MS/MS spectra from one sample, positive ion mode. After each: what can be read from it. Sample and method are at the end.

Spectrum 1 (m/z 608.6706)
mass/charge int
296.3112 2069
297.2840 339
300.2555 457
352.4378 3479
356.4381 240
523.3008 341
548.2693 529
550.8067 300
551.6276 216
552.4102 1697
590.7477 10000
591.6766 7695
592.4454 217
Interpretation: Likely inorganic or metal-containing ion. Retention 5403 s.

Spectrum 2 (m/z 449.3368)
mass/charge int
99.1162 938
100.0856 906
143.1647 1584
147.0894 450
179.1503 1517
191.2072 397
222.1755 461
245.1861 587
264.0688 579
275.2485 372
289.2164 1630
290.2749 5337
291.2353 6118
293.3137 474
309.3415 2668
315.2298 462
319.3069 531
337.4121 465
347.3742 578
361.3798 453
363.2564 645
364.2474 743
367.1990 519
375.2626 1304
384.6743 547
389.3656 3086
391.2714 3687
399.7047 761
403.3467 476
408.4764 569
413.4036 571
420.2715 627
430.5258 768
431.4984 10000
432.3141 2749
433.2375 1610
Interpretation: Tentative composition C26H45N2O4+. Some main peaks are unassigned, so the spectrum may be mixed. Retention 5310 s.

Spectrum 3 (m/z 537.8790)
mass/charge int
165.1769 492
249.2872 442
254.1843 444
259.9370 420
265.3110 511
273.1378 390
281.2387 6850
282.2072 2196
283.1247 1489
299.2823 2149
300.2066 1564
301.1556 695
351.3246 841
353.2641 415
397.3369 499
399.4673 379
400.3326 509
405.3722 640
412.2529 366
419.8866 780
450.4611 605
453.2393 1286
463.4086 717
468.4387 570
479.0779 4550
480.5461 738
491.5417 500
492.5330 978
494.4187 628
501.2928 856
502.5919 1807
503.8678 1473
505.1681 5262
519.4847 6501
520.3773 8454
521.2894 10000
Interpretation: Likely inorganic or metal-containing ion. This scan alone may not settle the call. Retention 5269 s.

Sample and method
Species: Homo sapiens
MS platform: LTQ Orbitrap Velos
Method: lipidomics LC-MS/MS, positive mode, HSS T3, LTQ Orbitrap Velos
Time: 48 h
Material: primary lung fibroblasts
Treatment: mock infection (no virus)
Title: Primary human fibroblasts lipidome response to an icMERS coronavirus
